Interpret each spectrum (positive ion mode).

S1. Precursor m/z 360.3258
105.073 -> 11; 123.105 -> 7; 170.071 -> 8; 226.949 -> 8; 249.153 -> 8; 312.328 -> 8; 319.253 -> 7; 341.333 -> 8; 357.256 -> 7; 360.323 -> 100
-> Tentative composition C24H42NO+. A better scan would help confirm this. Eluted at 571 s.

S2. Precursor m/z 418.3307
288.049 -> 9; 333.294 -> 8; 338.013 -> 8; 339.320 -> 8; 358.307 -> 100 [C24H40NO+ (loss of C2H4O2)]; 359.117 -> 8; 359.309 -> 26; 359.358 -> 10; 389.276 -> 8; 418.328 -> 55 [precursor]
-> Tentative composition C26H44NO3+. (p = 0.71). Eluted at 522 s.

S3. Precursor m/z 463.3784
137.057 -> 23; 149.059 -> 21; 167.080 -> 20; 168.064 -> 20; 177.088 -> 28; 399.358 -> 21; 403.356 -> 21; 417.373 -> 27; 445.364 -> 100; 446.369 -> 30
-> Tentative composition C29H51O4+. Eluted at 550 s.

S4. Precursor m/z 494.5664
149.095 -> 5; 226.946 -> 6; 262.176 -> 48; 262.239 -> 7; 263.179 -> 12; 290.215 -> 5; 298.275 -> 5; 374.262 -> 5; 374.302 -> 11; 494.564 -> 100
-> Tentative composition C34H72N+. A better scan would help confirm this. Eluted at 562 s.

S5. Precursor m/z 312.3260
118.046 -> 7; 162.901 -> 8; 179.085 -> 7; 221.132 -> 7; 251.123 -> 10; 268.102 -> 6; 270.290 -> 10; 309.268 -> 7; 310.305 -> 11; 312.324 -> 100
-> Tentative composition C20H42NO+. A better scan would help confirm this. Eluted at 571 s.

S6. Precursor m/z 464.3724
226.213 -> 4; 242.210 -> 43 [C14H28NO2+]; 243.214 -> 7; 270.241 -> 42 [C16H32NO2+ (loss of C10H19NaO2)]; 271.245 -> 5; 298.271 -> 4 [C18H36NO2+ (loss of C8H15NaO2)]; 353.653 -> 3; 461.330 -> 4; 462.371 -> 3; 464.371 -> 100 [precursor]
-> C26H51NNaO4+; most likely C26H51NO4 as [M+Na]+. No structure assigned. Another ion of the same compound would help confirm this. (p = 0.84). Eluted at 575 s.

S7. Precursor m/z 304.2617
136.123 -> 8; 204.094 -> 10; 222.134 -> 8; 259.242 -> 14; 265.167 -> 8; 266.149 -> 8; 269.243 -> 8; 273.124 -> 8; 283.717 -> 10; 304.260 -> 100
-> Tentative composition C18H35NNaO+. Another ion of the same compound would help confirm this. Eluted at 478 s.

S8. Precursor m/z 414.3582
171.138 -> 8 [C10H19O2+]; 214.178 -> 11 [C12H24NO2+]; 226.221 -> 6; 228.215 -> 6; 242.210 -> 16 [C14H28NO2+ (loss of C10H20O2)]; 270.241 -> 100 [C16H32NO2+ (loss of C8H16O2)]; 271.245 -> 24; 289.254 -> 6; 339.317 -> 6; 414.355 -> 16 [precursor]
-> Tentative composition C24H48NO4+. (p = 0.66). Eluted at 515 s.

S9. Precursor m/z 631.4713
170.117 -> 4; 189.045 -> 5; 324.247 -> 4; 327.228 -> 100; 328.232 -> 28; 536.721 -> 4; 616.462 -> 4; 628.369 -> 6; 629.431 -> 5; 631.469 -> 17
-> Tentative composition C40H64NaO4+. A better scan would help confirm this. (p = 0.69). Eluted at 487 s.

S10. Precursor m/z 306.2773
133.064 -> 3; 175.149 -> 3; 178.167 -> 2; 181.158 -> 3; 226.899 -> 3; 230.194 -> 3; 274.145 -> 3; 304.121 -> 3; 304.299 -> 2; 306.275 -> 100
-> Tentative composition C18H37NNaO+. Another ion of the same compound would help confirm this. Eluted at 535 s.

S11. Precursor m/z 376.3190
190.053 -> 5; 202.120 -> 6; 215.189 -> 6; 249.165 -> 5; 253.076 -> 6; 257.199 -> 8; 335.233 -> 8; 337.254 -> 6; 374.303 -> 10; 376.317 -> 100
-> Tentative composition C24H42NO2+. A better scan would help confirm this. Eluted at 484 s.

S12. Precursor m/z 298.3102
135.062 -> 6; 156.139 -> 6 [C9H18NO+ (loss of C10H22)]; 219.050 -> 5; 229.096 -> 6; 256.201 -> 7; 256.261 -> 76 [C16H34NO+ (loss of C3H6)]; 256.800 -> 6; 257.264 -> 13; 283.169 -> 6; 298.311 -> 100 [precursor]
-> C19H40NO+; most likely C19H39NO as [M+H]+. No structure assigned. A better scan would help confirm this. (p = 0.84). Eluted at 557 s.
Structure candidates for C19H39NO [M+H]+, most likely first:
- Palmitoylisopropylamide, CCCCCCCCCCCCCCCC(=O)NC(C)C (30%)
- Hexadecanoic acid propylamide, CCCCCCCCCCCCCCCC(=O)NCCC (3%)
- something else (67%)

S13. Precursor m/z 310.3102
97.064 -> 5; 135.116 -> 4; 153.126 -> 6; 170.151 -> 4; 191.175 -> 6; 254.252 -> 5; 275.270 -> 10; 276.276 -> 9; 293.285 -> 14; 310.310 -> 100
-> Tentative composition C20H40NO+. Eluted at 542 s.

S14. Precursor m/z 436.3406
137.133 -> 5 [C10H17+]; 242.209 -> 13 [C14H28NO2+ (loss of C10H19NaO2)]; 270.243 -> 33 [C16H32NO2+ (loss of C8H15NaO2)]; 270.276 -> 4 [C17H36NO+ (loss of C7H11NaO3)]; 271.248 -> 8; 306.212 -> 5; 347.222 -> 6; 358.959 -> 5; 433.276 -> 4; 436.340 -> 100 [precursor]
-> Tentative composition C24H47NNaO4+. Another ion of the same compound would help confirm this. (p = 0.83). Eluted at 514 s.

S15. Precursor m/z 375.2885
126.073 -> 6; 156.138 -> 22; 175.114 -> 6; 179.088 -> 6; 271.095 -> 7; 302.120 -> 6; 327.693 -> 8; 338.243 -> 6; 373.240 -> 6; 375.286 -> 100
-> Tentative composition C22H40NaO3+. Another ion of the same compound would help confirm this. Eluted at 508 s.

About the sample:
Sample origin: Cyanobacteria
Acquired on: maXis
Preparation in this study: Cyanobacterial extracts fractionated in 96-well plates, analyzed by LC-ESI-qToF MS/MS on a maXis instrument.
Method: LC-ESI-qToF MS/MS, maXis
Study: Cyanobacteria
